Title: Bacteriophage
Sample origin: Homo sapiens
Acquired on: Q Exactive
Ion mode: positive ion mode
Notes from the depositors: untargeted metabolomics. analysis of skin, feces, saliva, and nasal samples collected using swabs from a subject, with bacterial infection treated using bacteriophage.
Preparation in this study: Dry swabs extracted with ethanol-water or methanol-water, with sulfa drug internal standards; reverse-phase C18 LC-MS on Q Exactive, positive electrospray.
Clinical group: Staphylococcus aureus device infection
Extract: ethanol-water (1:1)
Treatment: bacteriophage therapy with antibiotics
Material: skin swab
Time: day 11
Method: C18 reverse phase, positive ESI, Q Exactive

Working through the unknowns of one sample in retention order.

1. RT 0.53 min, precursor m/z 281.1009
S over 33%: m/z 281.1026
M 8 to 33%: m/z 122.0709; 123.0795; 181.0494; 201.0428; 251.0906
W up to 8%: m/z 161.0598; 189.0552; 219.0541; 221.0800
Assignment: Losses from the precursor: CH2O to 251.0906, C2H4O2 to 221.0800. Small ions: 122.0709 C6H8N3+. No formula scored well. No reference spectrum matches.

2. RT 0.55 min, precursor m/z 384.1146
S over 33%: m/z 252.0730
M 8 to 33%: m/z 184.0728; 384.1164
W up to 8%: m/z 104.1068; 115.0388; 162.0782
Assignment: Likely S-N6-succinyladenosine, O=C(O)CC(Nc1ncnc2c1ncn2C1OC(CO)C(O)C1O)C(=O)O (C14H17N5O8, [M+H]+).
Ranked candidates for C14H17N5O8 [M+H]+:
- S-N6-succinyladenosine, O=C(O)CC(Nc1ncnc2c1ncn2C1OC(CO)C(O)C1O)C(=O)O: 81%
- O=C(O)CN(CC(=O)O)c1ncnc2c1ncn2C1OC(CO)C(O)C1O: 4%
- other: 15%
Peak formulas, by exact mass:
- 115.0388 = C5H7O3+
- 162.0782 = C7H8N5+
- 184.0728 = C9H12O4+•
- 252.0730 = C9H10N5O4+
- 384.1164 = C14H18N5O8+ (precursor)

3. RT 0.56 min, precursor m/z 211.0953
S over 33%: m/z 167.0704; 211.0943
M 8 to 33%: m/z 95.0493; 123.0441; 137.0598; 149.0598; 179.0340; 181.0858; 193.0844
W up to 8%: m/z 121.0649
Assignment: Losses from the precursor: H2O to 193.0844, CH2O to 181.0858. Small ions: 137.0598 C8H9O2+, 123.0441 C7H7O2+, 121.0649 C8H9O+, 95.0493 C6H7O+. No formula scored well. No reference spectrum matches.

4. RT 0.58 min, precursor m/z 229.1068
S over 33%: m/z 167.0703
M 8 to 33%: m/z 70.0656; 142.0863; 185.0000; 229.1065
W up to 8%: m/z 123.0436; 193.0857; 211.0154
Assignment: Likely formula C11H16O5 ([M+H]+, ion C11H17O5+). This scan alone may not settle the call.
Ranked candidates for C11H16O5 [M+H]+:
- 3-(4-hydroxy-3,5-dimethoxyphenyl)propane-1,2-diol, COc1cc(CC(O)CO)cc(OC)c1O: 36%
- chlamydospordiol, COc1cc(=O)oc(C(C)C(C)O)c1CO: 3%
- other: 61%
Peak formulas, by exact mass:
- 123.0436 = C7H7O2+
- 167.0703 = C9H11O3+ (C2H6O2 lost)
- 193.0857 = C11H13O3+ (2 H2O lost)
- 229.1065 = C11H17O5+ (precursor)

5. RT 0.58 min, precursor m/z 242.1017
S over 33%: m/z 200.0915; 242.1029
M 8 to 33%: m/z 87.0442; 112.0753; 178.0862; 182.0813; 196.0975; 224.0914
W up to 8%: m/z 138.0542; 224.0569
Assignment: Tentative composition C11H16NO5+. This scan alone may not settle the call.
Peak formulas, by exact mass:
- 87.0442 = C4H7O2+
- 112.0753 = C6H10NO+
- 138.0542 = C7H8NO2+
- 178.0862 = C10H12NO2+ (CH2O2 + H2O lost)
- 182.0813 = C9H12NO3+ (C2H4O2 lost)
- 196.0975 = C10H14NO3+ (CH2O2 lost)
- 200.0915 = C9H14NO4+ (C2H2O lost)
- 224.0914 = C11H14NO4+ (H2O lost)
- 242.1029 = C11H16NO5+ (precursor)

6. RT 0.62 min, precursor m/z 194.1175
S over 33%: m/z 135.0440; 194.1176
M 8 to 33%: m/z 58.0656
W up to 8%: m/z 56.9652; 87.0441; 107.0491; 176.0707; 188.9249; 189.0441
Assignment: Tentatively (4-carboxyphenyl)methyl-trimethylazanium, C[N+](C)(C)Cc1ccc(C(=O)O)cc1 or a related isomer (C11H16NO2, [M]+).
Ranked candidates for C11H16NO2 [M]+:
- (4-carboxyphenyl)methyl-trimethylazanium, C[N+](C)(C)Cc1ccc(C(=O)O)cc1: 50%
- (3-carboxyphenyl)methyl-trimethylazanium, C[N+](C)(C)Cc1cccc(C(=O)O)c1: 6%
- other: 44%
Peak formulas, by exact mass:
- 58.0656 = C3H8N+
- 87.0441 = C4H7O2+
- 107.0491 = C7H7O+ (C4H9NO lost)
- 135.0440 = C8H7O2+ (C3H9N lost)
- 194.1176 = C11H16NO2+ (precursor)

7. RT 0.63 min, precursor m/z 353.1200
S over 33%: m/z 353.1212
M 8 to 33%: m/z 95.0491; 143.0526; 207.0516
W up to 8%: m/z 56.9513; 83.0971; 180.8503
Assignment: Tentative composition C13H25N2O5S2+. This scan alone may not settle the call.
Peak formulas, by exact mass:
- 95.0491 = C6H7O+
- 143.0526 = C7H11OS+
- 207.0516 = C8H15O2S2+
- 353.1212 = C13H25N2O5S2+ (precursor)

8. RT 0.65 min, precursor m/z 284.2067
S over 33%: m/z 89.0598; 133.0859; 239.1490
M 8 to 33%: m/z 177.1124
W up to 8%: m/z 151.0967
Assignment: [M+NH4]+ of C12H26O6; best candidate, uncertain: 3,6,9,12,15-Pentaoxaheptadecan-1-ol, CCOCCOCCOCCOCCOCCO.
Ranked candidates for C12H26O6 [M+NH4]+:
- 3,6,9,12,15-Pentaoxaheptadecan-1-ol, CCOCCOCCOCCOCCOCCO: 55%
- other: 45%
Peak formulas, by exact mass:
- 89.0598 = C4H9O2+
- 133.0859 = C6H13O3+
- 151.0967 = C6H15O4+
- 239.1490 = C10H23O6+ (C2H7N lost)

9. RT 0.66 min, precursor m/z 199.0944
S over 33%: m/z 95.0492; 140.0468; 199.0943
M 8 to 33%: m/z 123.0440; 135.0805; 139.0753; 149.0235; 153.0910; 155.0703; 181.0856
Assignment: Tentative composition C8H16NaO4+. This ion alone may not settle the call.

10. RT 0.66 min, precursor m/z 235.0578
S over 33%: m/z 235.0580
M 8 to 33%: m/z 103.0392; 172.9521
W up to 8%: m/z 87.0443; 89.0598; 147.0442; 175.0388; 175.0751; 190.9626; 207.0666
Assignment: Composition C10H12NaO5+; not identified further. This ion alone may not settle the call.

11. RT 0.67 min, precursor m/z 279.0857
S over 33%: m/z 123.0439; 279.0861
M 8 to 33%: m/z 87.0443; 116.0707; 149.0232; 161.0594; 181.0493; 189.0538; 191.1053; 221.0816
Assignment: Small ions: 123.0439 C7H7O2+, 116.0707 C5H10NO2+, 87.0443 C4H7O2+. No formula scored well. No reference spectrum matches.

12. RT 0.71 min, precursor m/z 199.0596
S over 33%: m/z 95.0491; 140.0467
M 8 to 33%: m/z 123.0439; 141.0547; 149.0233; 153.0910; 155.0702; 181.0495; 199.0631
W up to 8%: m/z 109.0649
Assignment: Tentatively Syringic acid, COc1cc(C(=O)O)cc(OC)c1O or a related isomer (C9H10O5, [M+H]+).
Ranked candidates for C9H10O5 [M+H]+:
- Syringic acid, COc1cc(C(=O)O)cc(OC)c1O: 29%
- 3-Hydroxy-4,5-dimethoxybenzoic acid, COc1cc(C(=O)O)cc(O)c1OC: 16%
- other: 55%
Peak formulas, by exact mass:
- 95.0491 = C6H7O+
- 109.0649 = C7H9O+ (C2H2O4 lost)
- 123.0439 = C7H7O2+ (C2H4O3 lost)
- 140.0467 = C7H8O3+•
- 141.0547 = C7H9O3+ (C2H2O2 lost)
- 149.0233 = C8H5O3+ (CH6O2 lost)
- 155.0702 = C8H11O3+ (CO2 lost)
- 181.0495 = C9H9O4+ (H2O lost)

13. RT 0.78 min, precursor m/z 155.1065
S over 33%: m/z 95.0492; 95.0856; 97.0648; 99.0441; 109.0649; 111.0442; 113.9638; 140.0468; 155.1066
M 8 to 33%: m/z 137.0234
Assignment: Likely formula C9H14O2 ([M+H]+, ion C9H15O2+).
Peak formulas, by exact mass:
- 95.0492 = C6H7O+ (C3H8O lost)
- 95.0856 = C7H11+ (C2H4O2 lost)
- 97.0648 = C6H9O+ (C3H6O lost)
- 99.0441 = C5H7O2+ (C4H8 lost)
- 109.0649 = C7H9O+ (C2H6O lost)
- 111.0442 = C6H7O2+ (C3H8 lost)
- 155.1066 = C9H15O2+ (precursor)

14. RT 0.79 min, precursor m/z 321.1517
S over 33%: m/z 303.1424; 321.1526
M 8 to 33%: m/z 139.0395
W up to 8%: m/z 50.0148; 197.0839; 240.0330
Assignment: Tentative composition C12H26NaO8+.
Peak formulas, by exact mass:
- 139.0395 = C7H7O3+
- 303.1424 = C12H24NaO7+ (H2O lost)
- 321.1526 = C12H26NaO8+ (precursor)

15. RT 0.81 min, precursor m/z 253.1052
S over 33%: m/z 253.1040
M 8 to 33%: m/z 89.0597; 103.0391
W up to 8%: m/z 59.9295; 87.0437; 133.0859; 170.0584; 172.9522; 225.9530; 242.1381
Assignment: Small ions: 133.0859 C6H13O3+, 103.0391 C4H7O3+, 89.0597 C4H9O2+, 87.0437 C4H7O2+. No formula scored well. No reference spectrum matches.

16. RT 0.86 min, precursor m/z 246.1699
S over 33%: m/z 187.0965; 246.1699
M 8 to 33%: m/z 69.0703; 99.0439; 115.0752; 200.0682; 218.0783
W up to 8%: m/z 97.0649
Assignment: Likely formula C12H24NO4 ([M]+, ion C12H24NO4+).
Peak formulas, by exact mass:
- 69.0703 = C5H9+
- 97.0649 = C6H9O+
- 99.0439 = C5H7O2+
- 115.0752 = C6H11O2+
- 187.0965 = C9H15O4+ (C3H9N lost)
- 246.1699 = C12H24NO4+ (precursor)

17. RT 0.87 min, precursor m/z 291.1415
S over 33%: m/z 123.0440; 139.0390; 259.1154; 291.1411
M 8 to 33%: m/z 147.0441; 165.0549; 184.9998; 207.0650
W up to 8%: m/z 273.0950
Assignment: Losses from the precursor: CH4O to 259.1154. Small ions: 123.0440 C7H7O2+. Ranked ion formulas (unconfirmed): C11H24NaO7+ (67% of fragment height). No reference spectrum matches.

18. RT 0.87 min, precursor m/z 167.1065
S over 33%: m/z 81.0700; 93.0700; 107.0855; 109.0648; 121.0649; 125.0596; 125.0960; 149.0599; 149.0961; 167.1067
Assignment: Likely formula C10H14O2 ([M+H]+, ion C10H15O2+).
Peak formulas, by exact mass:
- 81.0700 = C6H9+ (C4H6O2 lost)
- 93.0700 = C7H9+ (C3H6O2 lost)
- 107.0855 = C8H11+ (C2H4O2 lost)
- 109.0648 = C7H9O+ (C3H6O lost)
- 121.0649 = C8H9O+ (C2H6O lost)
- 125.0596 = C7H9O2+ (C3H6 lost)
- 125.0960 = C8H13O+ (C2H2O lost)
- 149.0961 = C10H13O+ (H2O lost)
- 167.1067 = C10H15O2+ (precursor)

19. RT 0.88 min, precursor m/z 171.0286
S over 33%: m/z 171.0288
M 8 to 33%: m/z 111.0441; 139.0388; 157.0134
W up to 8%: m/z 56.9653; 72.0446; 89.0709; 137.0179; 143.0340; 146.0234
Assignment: Tentative composition C7H7O5+. This spectrum alone may not be enough to confirm it.

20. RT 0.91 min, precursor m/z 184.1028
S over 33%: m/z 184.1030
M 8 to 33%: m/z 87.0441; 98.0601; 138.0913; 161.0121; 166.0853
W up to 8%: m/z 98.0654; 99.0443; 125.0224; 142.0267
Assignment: No formula scored well. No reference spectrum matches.

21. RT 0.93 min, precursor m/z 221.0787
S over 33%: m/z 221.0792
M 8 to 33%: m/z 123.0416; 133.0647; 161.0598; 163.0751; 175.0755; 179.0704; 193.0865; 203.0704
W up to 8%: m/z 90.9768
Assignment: Tentative composition C10H14NaO4+. This scan alone may not settle the call.
Peak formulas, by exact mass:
- 123.0416 = C5H8NaO2+ (C5H6O2 lost)
- 133.0647 = C9H9O+ (CH5NaO3 lost)
- 161.0598 = C10H9O2+ (H5NaO2 lost)
- 163.0751 = C10H11O2+ (H3NaO2 lost)
- 179.0704 = C10H11O3+ (H3NaO lost)
- 221.0792 = C10H14NaO4+ (precursor)

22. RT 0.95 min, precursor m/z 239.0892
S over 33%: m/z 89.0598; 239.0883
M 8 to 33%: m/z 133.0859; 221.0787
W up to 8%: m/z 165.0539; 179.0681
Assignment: Likely formula C10H16O5 ([M+Na]+, ion C10H16NaO5+). This scan alone may not settle the call.
Peak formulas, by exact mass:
- 89.0598 = C4H9O2+
- 133.0859 = C6H13O3+
- 165.0539 = C9H9O3+ (CH7NaO2 lost)
- 179.0681 = C8H12NaO3+ (C2H4O2 lost)
- 221.0787 = C10H14NaO4+ (H2O lost)
- 239.0883 = C10H16NaO5+ (precursor)

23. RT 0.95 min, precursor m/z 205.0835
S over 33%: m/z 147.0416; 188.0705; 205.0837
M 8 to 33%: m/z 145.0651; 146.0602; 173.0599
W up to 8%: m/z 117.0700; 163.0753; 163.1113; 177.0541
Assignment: Tentative composition C10H14NaO3+. This scan alone may not settle the call.
Peak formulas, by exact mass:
- 117.0700 = C9H9+ (CH5NaO3 lost)
- 145.0651 = C10H9O+ (H5NaO2 lost)
- 147.0416 = C7H8NaO2+ (C3H6O lost)
- 163.0753 = C10H11O2+ (H3NaO lost)
- 205.0837 = C10H14NaO3+ (precursor)

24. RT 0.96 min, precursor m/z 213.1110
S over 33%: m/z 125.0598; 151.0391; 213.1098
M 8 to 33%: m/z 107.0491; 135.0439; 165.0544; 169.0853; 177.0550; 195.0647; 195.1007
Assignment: Losses from the precursor: H2O to 195.1007. Small ions: 125.0598 C7H9O2+, 107.0491 C7H7O+. No formula scored well. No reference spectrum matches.

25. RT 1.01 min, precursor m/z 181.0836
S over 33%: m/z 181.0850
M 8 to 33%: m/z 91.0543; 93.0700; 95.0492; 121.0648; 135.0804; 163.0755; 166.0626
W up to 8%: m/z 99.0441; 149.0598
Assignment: Tentative composition C8H14NaO3+. This spectrum alone may not be enough to confirm it.
Peak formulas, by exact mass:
- 91.0543 = C7H7+ (CH7NaO3 lost)
- 93.0700 = C7H9+ (CH5NaO3 lost)
- 95.0492 = C6H7O+ (C2H7NaO2 lost)
- 99.0441 = C5H7O2+ (C3H7NaO lost)
- 121.0648 = C8H9O+ (H5NaO2 lost)
- 181.0850 = C8H14NaO3+ (precursor)

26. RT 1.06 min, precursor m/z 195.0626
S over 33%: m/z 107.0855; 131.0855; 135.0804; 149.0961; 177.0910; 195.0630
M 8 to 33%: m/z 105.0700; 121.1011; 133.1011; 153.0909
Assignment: Tentative composition C8H12NaO4+.

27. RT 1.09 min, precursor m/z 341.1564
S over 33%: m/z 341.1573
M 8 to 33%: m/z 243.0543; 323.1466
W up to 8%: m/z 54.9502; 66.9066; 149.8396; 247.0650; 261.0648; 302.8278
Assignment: Tentative composition C15H26NaO7+. This scan alone may not settle the call.

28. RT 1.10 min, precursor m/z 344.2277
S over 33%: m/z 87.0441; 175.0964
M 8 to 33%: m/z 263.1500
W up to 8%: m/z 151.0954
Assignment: Likely formula C14H30O8 ([M+NH4]+, ion C14H34NO8+). This scan alone may not settle the call.
Ranked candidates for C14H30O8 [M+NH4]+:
- heptaethylene glycol, OCCOCCOCCOCCOCCOCCOCCO: 17%
- other: 83%
Peak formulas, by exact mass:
- 87.0441 = C4H7O2+
- 175.0964 = C8H15O4+

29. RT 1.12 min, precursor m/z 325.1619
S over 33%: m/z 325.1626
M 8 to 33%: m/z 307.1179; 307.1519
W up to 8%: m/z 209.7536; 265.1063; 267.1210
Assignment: Tentative composition C15H26NaO6+.

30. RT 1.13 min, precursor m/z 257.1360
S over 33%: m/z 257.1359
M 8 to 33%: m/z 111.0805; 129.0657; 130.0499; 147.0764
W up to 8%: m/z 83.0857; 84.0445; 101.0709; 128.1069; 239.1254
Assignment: [M+H]+ of C9H16N6O3; best candidate, uncertain: Decarbamoylsaxitoxin, NC1=NC23C(N1)C(CO)N=C(N)N2CCC3(O)O. This scan alone may not settle the call.
Ranked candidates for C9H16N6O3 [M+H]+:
- Decarbamoylsaxitoxin, NC1=NC23C(N1)C(CO)N=C(N)N2CCC3(O)O: 62%
- other: 38%
Peak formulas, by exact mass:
- 84.0445 = C4H6NO+
- 101.0709 = C4H9N2O+
- 129.0657 = C5H9N2O2+
- 130.0499 = C5H8NO3+
- 147.0764 = C5H11N2O3+
- 239.1254 = C9H15N6O2+ (H2O lost)
- 257.1359 = C9H17N6O3+ (precursor)

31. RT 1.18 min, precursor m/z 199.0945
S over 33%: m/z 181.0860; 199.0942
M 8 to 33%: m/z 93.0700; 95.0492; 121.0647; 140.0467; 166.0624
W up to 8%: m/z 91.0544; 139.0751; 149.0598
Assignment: Small ions: 121.0647 C8H9O+. No formula scored well. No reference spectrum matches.

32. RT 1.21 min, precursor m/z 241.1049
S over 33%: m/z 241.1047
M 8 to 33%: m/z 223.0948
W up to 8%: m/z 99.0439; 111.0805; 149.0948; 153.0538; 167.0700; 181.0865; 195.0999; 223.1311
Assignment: Tentative composition C10H18NaO5+.
Peak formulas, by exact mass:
- 99.0439 = C5H7O2+
- 111.0805 = C7H11O+
- 153.0538 = C8H9O3+ (C2H9NaO2 lost)
- 167.0700 = C9H11O3+ (CH7NaO2 lost)
- 181.0865 = C10H13O3+ (H5NaO2 lost)
- 195.0999 = C9H16NaO3+ (CH2O2 lost)
- 223.0948 = C10H16NaO4+ (H2O lost)
- 241.1047 = C10H18NaO5+ (precursor)

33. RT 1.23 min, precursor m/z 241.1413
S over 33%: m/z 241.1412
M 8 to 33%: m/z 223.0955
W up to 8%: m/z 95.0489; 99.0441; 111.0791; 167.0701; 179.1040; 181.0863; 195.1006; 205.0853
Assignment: Losses from the precursor: C2H6O to 195.1006. Small ions: 95.0489 C6H7O+. No formula scored well. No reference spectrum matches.

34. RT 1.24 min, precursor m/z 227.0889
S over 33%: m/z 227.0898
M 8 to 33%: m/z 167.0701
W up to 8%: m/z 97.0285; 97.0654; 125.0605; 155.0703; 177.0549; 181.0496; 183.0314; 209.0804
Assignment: Tentative composition C9H16NaO5+. This scan alone may not settle the call.
Ranked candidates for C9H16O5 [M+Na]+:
- [6-hydroxy-2-(hydroxymethyl)-3-methyloxan-4-yl] acetate, CC(=O)OC1CC(O)OC(CO)C1C: 11%
- [4-hydroxy-6-(hydroxymethyl)-5-methyloxan-2-yl] acetate, CC(=O)OC1CC(O)C(C)C(CO)O1: 3%
- other: 86%
Peak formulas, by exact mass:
- 97.0285 = C5H5O2+
- 97.0654 = C6H9O+
- 125.0605 = C7H9O2+
- 155.0703 = C8H11O3+ (CH5NaO2 lost)
- 167.0701 = C9H11O3+ (H5NaO2 lost)
- 227.0898 = C9H16NaO5+ (precursor)
